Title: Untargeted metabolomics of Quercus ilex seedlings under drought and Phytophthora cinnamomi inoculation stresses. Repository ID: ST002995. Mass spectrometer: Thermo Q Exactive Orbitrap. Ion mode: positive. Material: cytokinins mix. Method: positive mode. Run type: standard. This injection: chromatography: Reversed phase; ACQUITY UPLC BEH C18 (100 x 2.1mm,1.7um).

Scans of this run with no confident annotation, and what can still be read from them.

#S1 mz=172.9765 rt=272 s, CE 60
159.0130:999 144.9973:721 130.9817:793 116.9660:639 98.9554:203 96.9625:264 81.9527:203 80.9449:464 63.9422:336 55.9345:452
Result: Likely inorganic or metal-containing ion. The spectrum may be mixed.

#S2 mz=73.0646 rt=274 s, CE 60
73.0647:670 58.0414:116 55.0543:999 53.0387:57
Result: Ion C4H9O+, likely [M+H]+ of C4H8O; structure open. Likely class: Organooxygen compounds.
Peak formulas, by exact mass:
  73.0647 precursor
  55.0543 C4H7+ loss of H2O
Possible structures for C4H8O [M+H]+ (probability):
  Butanone, CCC(C)=O (30%)
  2-methylpropanal, CC(C)C=O (11%)
  something else (59%)

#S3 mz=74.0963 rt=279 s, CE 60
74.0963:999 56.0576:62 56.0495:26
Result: Ion formula C4H12N+; adduct and structure open. This scan alone may not settle the call.
